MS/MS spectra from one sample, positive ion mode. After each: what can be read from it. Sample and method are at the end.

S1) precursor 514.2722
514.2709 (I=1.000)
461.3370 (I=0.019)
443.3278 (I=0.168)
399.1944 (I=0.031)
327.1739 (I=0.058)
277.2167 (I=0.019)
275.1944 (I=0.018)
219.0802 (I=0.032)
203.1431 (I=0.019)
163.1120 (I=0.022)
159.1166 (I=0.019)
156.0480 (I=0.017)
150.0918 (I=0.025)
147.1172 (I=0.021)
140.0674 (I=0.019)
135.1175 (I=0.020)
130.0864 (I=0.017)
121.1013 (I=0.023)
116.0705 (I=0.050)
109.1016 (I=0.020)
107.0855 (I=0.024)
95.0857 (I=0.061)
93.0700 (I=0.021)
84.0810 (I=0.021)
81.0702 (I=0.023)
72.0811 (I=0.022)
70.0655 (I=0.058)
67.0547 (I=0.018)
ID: Small ions: 163.1120 C11H15O+, 159.1166 C12H15+, 150.0918 C9H12NO+, 147.1172 C11H15+, 135.1175 C10H15+, 130.0864 C6H12NO2+, 121.1013 C9H13+, 116.0705 C5H10NO2+, 109.1016 C8H13+, 107.0855 C8H11+, 95.0857 C7H11+, 93.0700 C7H9+, 84.0810 C5H10N+, 81.0702 C6H9+, 72.0811 C4H10N+, 70.0655 C4H8N+, 67.0547 C5H7+. Commonly read as 70.0655 (proline immonium), though other structures fit. Retention time: 237 s.

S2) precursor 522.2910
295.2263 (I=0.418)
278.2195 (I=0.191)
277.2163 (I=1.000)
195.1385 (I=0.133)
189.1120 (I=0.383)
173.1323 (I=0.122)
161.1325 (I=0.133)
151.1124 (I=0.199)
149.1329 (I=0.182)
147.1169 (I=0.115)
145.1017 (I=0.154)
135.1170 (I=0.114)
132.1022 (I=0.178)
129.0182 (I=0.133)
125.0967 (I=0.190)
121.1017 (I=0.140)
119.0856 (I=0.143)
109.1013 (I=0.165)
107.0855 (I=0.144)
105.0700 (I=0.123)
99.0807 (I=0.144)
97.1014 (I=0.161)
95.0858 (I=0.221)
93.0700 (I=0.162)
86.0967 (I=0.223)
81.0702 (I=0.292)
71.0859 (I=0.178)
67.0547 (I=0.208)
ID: Formula candidates: C24H44NO11+, score 0.89. Assuming C24H44NO11+: main product ions: 295.2263 C18H31O3+, 277.2163 C18H29O2+, 195.1385 C12H19O2+, 189.1120 C9H17O4+, 173.1323 C13H17+, 161.1325 C12H17+, 151.1124 C10H15O+, 149.1329 C11H17+, 147.1169 C11H15+, 145.1017 C11H13+, 135.1170 C10H15+, 129.0182 C5H5O4+, 125.0967 C8H13O+, 121.1017 C9H13+, 119.0856 C9H11+, 109.1013 C8H13+, 107.0855 C8H11+, 105.0700 C8H9+, 99.0807 C6H11O+, 97.1014 C7H13+, 95.0858 C7H11+, 93.0700 C7H9+, 81.0702 C6H9+, 71.0859 C5H11+, 67.0547 C5H7+. Retention time: 228 s.

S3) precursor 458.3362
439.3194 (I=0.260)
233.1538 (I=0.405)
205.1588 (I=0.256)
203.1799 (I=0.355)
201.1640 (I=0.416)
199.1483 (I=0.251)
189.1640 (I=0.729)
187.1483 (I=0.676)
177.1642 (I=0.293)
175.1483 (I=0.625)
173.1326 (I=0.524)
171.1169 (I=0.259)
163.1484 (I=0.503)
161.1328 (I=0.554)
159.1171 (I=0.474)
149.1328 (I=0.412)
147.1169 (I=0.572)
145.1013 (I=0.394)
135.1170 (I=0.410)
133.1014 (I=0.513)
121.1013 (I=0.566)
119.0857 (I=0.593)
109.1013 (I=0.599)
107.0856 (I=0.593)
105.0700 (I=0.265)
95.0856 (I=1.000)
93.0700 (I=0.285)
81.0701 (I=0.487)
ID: Best ion formula, uncertain: C29H45O4+. The selected precursor is its M+1 isotope peak. Estimated probability 0.90. Retention time: 262 s.

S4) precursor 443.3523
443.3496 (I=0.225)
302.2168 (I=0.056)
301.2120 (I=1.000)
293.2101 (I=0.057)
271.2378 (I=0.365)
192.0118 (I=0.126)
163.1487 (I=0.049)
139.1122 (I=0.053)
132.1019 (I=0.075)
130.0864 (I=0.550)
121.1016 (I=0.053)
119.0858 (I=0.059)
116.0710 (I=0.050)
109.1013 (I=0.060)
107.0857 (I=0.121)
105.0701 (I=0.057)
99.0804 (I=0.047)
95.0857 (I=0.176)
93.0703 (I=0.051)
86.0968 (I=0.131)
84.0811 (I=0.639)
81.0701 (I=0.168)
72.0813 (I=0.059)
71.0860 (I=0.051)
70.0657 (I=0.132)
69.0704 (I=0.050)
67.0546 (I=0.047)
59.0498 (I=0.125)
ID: Small ions: 139.1122 C9H15O+, 132.1019 C6H14NO2+, 130.0864 C6H12NO2+, 121.1016 C9H13+, 119.0858 C9H11+, 116.0710 C5H10NO2+, 109.1013 C8H13+, 107.0857 C8H11+, 105.0701 C8H9+, 95.0857 C7H11+, 93.0703 C7H9+, 86.0968 C5H12N+, 84.0811 C5H10N+, 81.0701 C6H9+, 72.0813 C4H10N+, 71.0860 C5H11+, 70.0657 C4H8N+, 69.0704 C5H9+, 59.0498 C3H7O+. Commonly read as 84.0811 (lysine or pipecolate immonium), though other structures fit. Retention time: 213 s.

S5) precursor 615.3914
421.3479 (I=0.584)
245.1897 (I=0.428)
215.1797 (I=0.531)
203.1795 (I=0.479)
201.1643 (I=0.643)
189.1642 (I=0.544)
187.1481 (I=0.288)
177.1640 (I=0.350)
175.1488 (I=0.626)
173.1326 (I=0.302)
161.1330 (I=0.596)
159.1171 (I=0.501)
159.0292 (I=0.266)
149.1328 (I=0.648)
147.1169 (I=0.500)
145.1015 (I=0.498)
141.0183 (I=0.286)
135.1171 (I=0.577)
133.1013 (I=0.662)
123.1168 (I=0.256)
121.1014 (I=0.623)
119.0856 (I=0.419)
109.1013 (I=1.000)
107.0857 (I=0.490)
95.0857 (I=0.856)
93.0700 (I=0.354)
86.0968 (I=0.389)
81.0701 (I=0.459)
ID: Small ions: 173.1326 C13H17+, 161.1330 C12H17+, 159.1171 C12H15+, 149.1328 C11H17+, 147.1169 C11H15+, 145.1015 C11H13+, 135.1171 C10H15+, 133.1013 C10H13+, 123.1168 C9H15+, 121.1014 C9H13+, 119.0856 C9H11+, 109.1013 C8H13+, 107.0857 C8H11+, 95.0857 C7H11+, 93.0700 C7H9+, 86.0968 C5H12N+, 81.0701 C6H9+. Commonly read as 86.0968 (leucine or isoleucine immonium), though other structures fit. Retention time: 210 s.

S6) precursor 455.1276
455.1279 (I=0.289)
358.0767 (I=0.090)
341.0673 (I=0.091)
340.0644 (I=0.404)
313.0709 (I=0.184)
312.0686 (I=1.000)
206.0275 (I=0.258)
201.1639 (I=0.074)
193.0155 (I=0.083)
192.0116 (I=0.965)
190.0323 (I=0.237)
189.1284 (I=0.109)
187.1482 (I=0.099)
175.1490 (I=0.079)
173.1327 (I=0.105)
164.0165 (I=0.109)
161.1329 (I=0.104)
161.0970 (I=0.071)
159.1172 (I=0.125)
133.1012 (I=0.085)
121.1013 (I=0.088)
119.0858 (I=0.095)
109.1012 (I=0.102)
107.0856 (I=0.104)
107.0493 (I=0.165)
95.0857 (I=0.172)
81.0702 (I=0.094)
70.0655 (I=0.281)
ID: Formula candidates: C23H23N2O6S+, score 0.69. If right, neutral C23H22N2O6S, [M+H]+. Assuming C23H23N2O6S+: main product ions: 340.0644 C18H14NO4S+, 312.0686 C17H14NO3S+, 206.0275 C10H8NO2S+, 192.0116 C9H6NO2S+, 190.0323 C10H8NOS+, 189.1284 C13H17O+, 173.1327 C13H17+, 164.0165 C8H6NOS+, 161.1329 C12H17+, 161.0970 C11H13O+, 159.1172 C12H15+, 133.1012 C10H13+, 121.1013 C9H13+, 119.0858 C9H11+, 109.1012 C8H13+, 107.0856 C8H11+, 107.0493 C7H7O+, 95.0857 C7H11+, 81.0702 C6H9+, 70.0655 C4H8N+. Retention time: 237 s.

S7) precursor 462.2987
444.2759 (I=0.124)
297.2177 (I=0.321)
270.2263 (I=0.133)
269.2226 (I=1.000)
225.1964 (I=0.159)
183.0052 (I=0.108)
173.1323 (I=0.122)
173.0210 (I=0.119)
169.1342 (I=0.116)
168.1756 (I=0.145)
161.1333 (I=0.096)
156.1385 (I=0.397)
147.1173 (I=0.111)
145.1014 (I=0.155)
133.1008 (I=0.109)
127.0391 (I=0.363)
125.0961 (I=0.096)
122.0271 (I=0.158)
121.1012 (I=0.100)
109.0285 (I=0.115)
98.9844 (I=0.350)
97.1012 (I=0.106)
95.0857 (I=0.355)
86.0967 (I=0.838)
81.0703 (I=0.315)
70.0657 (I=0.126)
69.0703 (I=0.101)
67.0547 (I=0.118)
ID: Small ions: 173.1323 C13H17+, 169.1342 C9H17N2O+, 168.1756 C11H22N+, 161.1333 C12H17+, 156.1385 C9H18NO+, 147.1173 C11H15+, 145.1014 C11H13+, 133.1008 C10H13+, 127.0391 C6H7O3+, 125.0961 C8H13O+, 121.1012 C9H13+, 109.0285 C6H5O2+, 97.1012 C7H13+, 95.0857 C7H11+, 86.0967 C5H12N+, 81.0703 C6H9+, 70.0657 C4H8N+, 69.0703 C5H9+, 67.0547 C5H7+. Commonly read as 86.0967 (leucine or isoleucine immonium), though other structures fit. Retention time: 249 s.

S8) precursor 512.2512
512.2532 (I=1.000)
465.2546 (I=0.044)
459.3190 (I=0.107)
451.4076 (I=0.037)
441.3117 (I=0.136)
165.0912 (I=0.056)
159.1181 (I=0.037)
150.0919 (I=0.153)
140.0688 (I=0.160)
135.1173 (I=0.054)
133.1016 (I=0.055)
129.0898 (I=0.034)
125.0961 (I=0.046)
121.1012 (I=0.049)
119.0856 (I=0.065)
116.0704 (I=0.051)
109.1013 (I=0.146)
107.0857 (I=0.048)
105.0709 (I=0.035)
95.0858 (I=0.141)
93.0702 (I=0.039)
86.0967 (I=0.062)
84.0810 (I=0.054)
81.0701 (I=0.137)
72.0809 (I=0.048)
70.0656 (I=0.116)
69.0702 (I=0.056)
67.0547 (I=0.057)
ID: Small ions: 150.0919 C9H12NO+, 135.1173 C10H15+, 133.1016 C10H13+, 125.0961 C8H13O+, 121.1012 C9H13+, 119.0856 C9H11+, 116.0704 C5H10NO2+, 109.1013 C8H13+, 107.0857 C8H11+, 95.0858 C7H11+, 93.0702 C7H9+, 86.0967 C5H12N+, 84.0810 C5H10N+, 81.0701 C6H9+, 72.0809 C4H10N+, 70.0656 C4H8N+, 69.0702 C5H9+, 67.0547 C5H7+. Commonly read as 86.0967 (leucine or isoleucine immonium), 84.0810 (lysine or pipecolate immonium), 70.0656 (proline immonium), though other structures fit. Retention time: 244 s.

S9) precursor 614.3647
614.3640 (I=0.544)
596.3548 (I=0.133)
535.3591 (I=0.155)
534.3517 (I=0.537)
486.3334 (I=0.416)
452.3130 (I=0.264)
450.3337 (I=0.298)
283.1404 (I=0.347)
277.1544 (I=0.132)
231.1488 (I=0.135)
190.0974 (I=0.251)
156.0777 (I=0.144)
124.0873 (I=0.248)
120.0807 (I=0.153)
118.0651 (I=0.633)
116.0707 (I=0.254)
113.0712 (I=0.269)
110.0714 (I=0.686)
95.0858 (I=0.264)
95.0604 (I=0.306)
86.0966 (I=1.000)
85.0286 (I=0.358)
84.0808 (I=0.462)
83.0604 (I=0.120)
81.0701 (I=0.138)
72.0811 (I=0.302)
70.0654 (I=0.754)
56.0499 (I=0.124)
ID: Neutral losses: H2O to 596.3548, C6H10O5 to 452.3130. Formula candidates: C30H52N3O10+, score 0.63. If right, neutral C30H51N3O10, [M+H]+. Assuming C30H52N3O10+: fragment formulas: 596.3548 C30H50N3O9+, 486.3334 C28H44N3O4+, 452.3130 C24H42N3O5+, 450.3337 C25H44N3O4+, 283.1404 C11H23O8+, 277.1544 C15H21N2O3+, 231.1488 C14H19N2O+, 190.0974 C10H12N3O+, 156.0777 C6H10N3O2+, 124.0873 C6H10N3+, 120.0807 C8H10N+, 118.0651 C8H8N+, 116.0707 C5H10NO2+, 113.0712 C5H9N2O+, 110.0714 C5H8N3+, 95.0858 C7H11+, 95.0604 C5H7N2+, 86.0966 C5H12N+, 85.0286 C4H5O2+, 84.0808 C5H10N+, 83.0604 C4H7N2+, 81.0701 C6H9+, 72.0811 C4H10N+, 70.0654 C4H8N+, 56.0499 C3H6N+. Retention time: 203 s.

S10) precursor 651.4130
457.3671 (I=0.247) C30H49O3+ (C6H10O7 lost)
439.3594 (I=0.360) C30H47O2+
421.3450 (I=0.105) C30H45O+
215.1804 (I=0.170) C16H23+
203.1796 (I=0.213) C15H23+
201.1638 (I=0.235) C15H21+
189.1643 (I=0.188) C14H21+
187.1477 (I=0.202) C14H19+
177.1643 (I=0.181) C13H21+
175.1481 (I=0.238) C13H19+
163.1486 (I=0.161) C12H19+
161.1327 (I=0.209) C12H17+
159.1168 (I=0.192) C12H15+
159.0289 (I=0.100) C6H7O5+
149.1325 (I=0.342) C11H17+
147.1170 (I=0.180) C11H15+
145.1013 (I=0.094) C11H13+
141.0183 (I=1.000) C6H5O4+
135.1170 (I=0.287) C10H15+
133.1011 (I=0.287) C10H13+
123.1169 (I=0.094) C9H15+
121.1011 (I=0.290) C9H13+
119.0854 (I=0.143) C9H11+
109.1012 (I=0.534) C8H13+
107.0855 (I=0.354) C8H11+
95.0857 (I=0.540) C7H11+
93.0700 (I=0.171) C7H9+
81.0699 (I=0.201) C6H9+
ID: Best ion formula, uncertain: C36H59O10+. Estimated probability 0.50. Retention time: 252 s.

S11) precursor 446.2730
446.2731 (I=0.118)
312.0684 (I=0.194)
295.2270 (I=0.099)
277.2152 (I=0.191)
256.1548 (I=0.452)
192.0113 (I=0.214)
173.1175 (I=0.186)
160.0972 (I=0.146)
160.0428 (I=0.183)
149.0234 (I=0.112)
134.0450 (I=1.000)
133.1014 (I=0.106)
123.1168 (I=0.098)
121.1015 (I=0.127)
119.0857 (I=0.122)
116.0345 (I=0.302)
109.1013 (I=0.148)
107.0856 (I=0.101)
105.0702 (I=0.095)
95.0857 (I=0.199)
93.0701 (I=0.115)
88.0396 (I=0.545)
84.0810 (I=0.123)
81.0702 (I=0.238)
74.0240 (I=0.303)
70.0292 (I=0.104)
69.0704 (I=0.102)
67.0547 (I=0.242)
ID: Small ions: 173.1175 C9H17O3+, 160.0972 C7H14NO3+, 133.1014 C10H13+, 123.1168 C9H15+, 121.1015 C9H13+, 119.0857 C9H11+, 116.0345 C4H6NO3+, 109.1013 C8H13+, 107.0856 C8H11+, 105.0702 C8H9+, 95.0857 C7H11+, 93.0701 C7H9+, 88.0396 C3H6NO2+, 84.0810 C5H10N+, 81.0702 C6H9+, 74.0240 C2H4NO2+, 70.0292 C3H4NO+, 69.0704 C5H9+, 67.0547 C5H7+. Retention time: 215 s.

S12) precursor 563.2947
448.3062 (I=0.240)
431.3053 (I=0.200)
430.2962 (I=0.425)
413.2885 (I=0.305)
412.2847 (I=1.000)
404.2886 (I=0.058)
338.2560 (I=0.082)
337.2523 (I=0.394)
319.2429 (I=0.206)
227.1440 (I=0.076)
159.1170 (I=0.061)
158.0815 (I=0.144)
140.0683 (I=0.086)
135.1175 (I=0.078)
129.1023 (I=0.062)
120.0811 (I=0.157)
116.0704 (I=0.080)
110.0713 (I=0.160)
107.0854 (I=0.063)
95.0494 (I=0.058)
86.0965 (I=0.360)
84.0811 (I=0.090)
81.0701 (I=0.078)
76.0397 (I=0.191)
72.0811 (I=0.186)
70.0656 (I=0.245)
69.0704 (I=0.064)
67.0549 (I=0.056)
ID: Small ions: 159.1170 C12H15+, 158.0815 C7H12NO3+, 135.1175 C10H15+, 129.1023 C6H13N2O+, 120.0811 C8H10N+, 116.0704 C5H10NO2+, 110.0713 C5H8N3+, 107.0854 C8H11+, 95.0494 C6H7O+, 86.0965 C5H12N+, 84.0811 C5H10N+, 81.0701 C6H9+, 76.0397 C2H6NO2+, 72.0811 C4H10N+, 70.0656 C4H8N+, 69.0704 C5H9+, 67.0549 C5H7+. Commonly read as 120.0811 (phenylalanine immonium), 110.0713 (histidine immonium), 86.0965 (leucine or isoleucine immonium), though other structures fit. Retention time: 207 s.

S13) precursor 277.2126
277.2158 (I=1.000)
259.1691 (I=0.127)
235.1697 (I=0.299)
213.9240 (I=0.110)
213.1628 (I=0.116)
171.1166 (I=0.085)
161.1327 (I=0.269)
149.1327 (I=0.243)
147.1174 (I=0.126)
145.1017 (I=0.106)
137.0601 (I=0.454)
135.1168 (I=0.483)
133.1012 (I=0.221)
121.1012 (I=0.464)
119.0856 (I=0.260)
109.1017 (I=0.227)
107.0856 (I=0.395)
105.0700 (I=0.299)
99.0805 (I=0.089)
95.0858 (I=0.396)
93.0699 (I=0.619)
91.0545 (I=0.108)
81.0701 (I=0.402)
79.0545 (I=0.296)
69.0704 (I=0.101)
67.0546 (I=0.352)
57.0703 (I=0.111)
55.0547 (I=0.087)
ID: Small ions: 109.1017 C8H13+, 99.0805 C6H11O+, 95.0858 C7H11+, 81.0701 C6H9+, 69.0704 C5H9+, 67.0546 C5H7+, 57.0703 C4H9+, 55.0547 C4H7+. Formula candidates: C13H29N2O4+, score 0.23. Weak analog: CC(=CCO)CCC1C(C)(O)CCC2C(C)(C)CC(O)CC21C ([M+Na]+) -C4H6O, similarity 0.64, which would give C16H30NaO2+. Retention time: 262 s.

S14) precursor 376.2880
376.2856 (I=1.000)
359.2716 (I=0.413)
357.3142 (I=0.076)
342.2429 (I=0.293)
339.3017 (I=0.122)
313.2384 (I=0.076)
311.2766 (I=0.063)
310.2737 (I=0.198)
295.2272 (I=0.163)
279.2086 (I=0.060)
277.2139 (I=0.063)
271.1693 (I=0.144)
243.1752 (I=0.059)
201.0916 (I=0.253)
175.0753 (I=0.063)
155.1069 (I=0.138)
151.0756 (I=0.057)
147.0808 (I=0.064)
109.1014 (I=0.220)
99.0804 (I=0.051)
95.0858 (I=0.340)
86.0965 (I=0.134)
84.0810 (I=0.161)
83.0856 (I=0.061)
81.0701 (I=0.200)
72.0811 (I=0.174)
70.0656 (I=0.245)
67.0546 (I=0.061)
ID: Small ions: 155.1069 C9H15O2+, 109.1014 C8H13+, 99.0804 C6H11O+, 95.0858 C7H11+, 86.0965 C5H12N+, 84.0810 C5H10N+, 83.0856 C6H11+, 81.0701 C6H9+, 72.0811 C4H10N+, 70.0656 C4H8N+, 67.0546 C5H7+. Commonly read as 86.0965 (leucine or isoleucine immonium), 84.0810 (lysine or pipecolate immonium), 70.0656 (proline immonium), though other structures fit. Retention time: 249 s.

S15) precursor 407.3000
373.2745 (I=0.247)
355.2639 (I=0.255)
297.2420 (I=0.166) C18H33O3+ (C3H10O4 lost)
280.2350 (I=0.213)
279.2318 (I=1.000) C18H31O2+ (C3H12O5 lost)
261.2215 (I=0.181) C18H29O+ (C3H14O6 lost)
243.2110 (I=0.098) C18H27+ (C3H16O7 lost)
195.1381 (I=0.076) C12H19O2+
173.1328 (I=0.074) C13H17+
163.1485 (I=0.078) C12H19+
159.1173 (I=0.090) C12H15+
149.1328 (I=0.100) C11H17+
147.1171 (I=0.229) C11H15+
137.1327 (I=0.113) C10H17+
135.1170 (I=0.088) C10H15+
133.1014 (I=0.093) C10H13+
123.1170 (I=0.124) C9H15+
121.1013 (I=0.111) C9H13+
113.0962 (I=0.117) C7H13O+
109.1014 (I=0.181) C8H13+
99.0806 (I=0.238) C6H11O+
95.0857 (I=0.365) C7H11+
93.0700 (I=0.080) C7H9+
83.0859 (I=0.087) C6H11+
81.0702 (I=0.375) C6H9+
71.0859 (I=0.202) C5H11+
69.0703 (I=0.072) C5H9+
67.0547 (I=0.230) C5H7+
ID: C21H43O7+; most likely C21H42O7 as [M+H]+. No structure assigned. Estimated probability 0.76. Retention time: 229 s.

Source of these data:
Organism or sample type: Mus musculus
Mass spectrometer: Q Exactive
Preparation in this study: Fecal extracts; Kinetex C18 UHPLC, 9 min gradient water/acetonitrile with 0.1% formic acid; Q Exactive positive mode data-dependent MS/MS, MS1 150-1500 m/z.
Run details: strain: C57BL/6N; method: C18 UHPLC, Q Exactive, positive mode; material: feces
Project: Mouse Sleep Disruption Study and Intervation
Keywords: Sleep Disruption
Repository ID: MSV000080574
